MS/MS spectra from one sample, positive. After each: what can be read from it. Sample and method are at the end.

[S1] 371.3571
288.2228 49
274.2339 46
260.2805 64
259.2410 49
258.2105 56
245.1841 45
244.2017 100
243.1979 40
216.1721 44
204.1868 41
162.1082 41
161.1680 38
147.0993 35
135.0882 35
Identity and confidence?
Tentative composition C27H45+. What was isolated is the M+2 isotope of that ion. RT 28.3 min.

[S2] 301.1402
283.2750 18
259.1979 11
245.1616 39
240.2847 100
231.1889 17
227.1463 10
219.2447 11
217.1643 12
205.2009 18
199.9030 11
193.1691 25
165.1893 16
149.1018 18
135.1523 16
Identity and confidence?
Ion formula C16H22NaO4+; adduct and structure open. Another ion of the same compound would help confirm this. RT 28.4 min.

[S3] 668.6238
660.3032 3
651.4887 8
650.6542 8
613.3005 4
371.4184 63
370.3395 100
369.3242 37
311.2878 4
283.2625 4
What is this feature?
Tentative composition C45H80NO2+. What was isolated is the M+2 isotope of that ion. RT 28.4 min.

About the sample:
Species: Homo sapiens
MS platform: LTQ Velos ETD
Method: lipidomics LC-MS/MS positive mode
Clinical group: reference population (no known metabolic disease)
Material: cerebrospinal fluid
Dataset: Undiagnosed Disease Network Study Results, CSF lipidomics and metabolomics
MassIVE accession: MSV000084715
